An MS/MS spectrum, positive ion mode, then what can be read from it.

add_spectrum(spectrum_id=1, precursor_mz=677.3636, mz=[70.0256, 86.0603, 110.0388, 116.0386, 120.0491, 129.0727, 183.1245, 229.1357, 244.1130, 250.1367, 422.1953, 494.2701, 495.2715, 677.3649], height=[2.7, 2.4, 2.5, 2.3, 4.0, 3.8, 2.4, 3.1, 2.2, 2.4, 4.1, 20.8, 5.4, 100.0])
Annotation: Small ions: 86.0603 C4H8NO+. RT = 4.0 min

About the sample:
Organism: Paenibacillus
Instrument: impact HD
Treatment: coffee extract
Time: 48 h
Medium: BHI
Material: bacterial culture extract
Data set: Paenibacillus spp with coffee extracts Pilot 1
